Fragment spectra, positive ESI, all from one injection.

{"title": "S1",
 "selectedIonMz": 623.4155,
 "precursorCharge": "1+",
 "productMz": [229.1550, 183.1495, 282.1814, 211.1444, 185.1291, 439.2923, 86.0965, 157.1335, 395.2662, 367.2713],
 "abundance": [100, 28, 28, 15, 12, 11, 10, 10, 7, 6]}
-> Small ions: 157.1335 C8H17N2O+, 86.0965 C5H12N+. Observed at 189 s.

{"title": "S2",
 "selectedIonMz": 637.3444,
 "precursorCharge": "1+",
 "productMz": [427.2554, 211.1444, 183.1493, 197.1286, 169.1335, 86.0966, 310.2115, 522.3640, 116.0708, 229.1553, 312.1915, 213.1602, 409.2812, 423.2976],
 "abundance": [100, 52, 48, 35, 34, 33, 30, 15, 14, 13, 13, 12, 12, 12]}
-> Candidate ion formulas, none certain: C31H49N4O10+ 0.08. Small ions: 116.0708 C5H10NO2+, 86.0966 C5H12N+. Observed at 177 s.

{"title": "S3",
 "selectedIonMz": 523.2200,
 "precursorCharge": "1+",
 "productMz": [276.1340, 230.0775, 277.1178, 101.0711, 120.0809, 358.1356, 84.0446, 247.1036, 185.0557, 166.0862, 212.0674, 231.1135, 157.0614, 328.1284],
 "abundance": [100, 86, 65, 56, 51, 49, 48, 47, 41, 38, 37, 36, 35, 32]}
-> Small ions: 120.0809 C8H10N+, 101.0711 C4H9N2O+, 84.0446 C4H6NO+. Observed at 86 s.

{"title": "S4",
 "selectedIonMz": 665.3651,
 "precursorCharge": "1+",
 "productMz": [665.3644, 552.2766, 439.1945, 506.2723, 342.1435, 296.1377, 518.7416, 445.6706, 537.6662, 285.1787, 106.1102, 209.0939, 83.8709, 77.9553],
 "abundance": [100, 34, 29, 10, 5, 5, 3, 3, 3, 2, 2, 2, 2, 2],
 "ann": ["precursor", "", "", "C26H37N5NaO4+", "", "C15H19N3NaO2+", "", "", "", "", "", "C13H14NaO+", "", ""]}
-> Ion C33H50N6NaO7+, likely [M+Na]+ of C33H50N6O7; structure open. Likely class: Polypeptides. (p = 0.97). Observed at 193 s.

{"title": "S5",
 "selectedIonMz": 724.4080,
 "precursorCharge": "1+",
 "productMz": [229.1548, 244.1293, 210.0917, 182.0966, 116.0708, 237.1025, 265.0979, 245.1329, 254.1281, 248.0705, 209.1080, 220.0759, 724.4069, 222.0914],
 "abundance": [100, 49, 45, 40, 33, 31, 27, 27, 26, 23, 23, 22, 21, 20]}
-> Small ions: 116.0708 C5H10NO2+. Observed at 145 s.

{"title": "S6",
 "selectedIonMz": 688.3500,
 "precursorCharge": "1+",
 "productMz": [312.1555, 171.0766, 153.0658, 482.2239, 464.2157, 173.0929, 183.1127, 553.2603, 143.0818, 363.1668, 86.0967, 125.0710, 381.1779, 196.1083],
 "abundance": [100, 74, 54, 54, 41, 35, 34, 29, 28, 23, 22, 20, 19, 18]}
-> Small ions: 171.0766 C7H11N2O3+, 143.0818 C6H11N2O2+, 125.0710 C6H9N2O+, 86.0967 C5H12N+. Observed at 126 s.

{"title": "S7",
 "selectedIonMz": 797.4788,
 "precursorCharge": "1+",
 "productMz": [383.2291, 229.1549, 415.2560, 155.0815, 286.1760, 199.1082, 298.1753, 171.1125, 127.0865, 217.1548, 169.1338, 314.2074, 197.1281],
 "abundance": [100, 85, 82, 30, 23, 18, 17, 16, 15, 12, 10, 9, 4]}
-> Small ions: 169.1338 C9H17N2O+, 155.0815 C7H11N2O2+, 127.0865 C6H11N2O+. Observed at 106 s.

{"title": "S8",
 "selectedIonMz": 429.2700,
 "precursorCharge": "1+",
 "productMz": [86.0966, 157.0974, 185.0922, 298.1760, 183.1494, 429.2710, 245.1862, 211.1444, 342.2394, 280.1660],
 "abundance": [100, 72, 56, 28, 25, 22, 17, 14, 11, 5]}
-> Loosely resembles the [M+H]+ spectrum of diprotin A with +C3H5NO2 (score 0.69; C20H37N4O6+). Candidate ion formulas, none certain: C20H37N4O6+ 0.29. Small ions: 157.0974 C7H13N2O2+, 86.0966 C5H12N+. Observed at 142 s.

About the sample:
Organisms in the study include: Pseudomonas, Bacillus
Acquired on: Q Exactive
Strain: 1606
Time: 72 hours
Data set: Pseud Bac timecourse
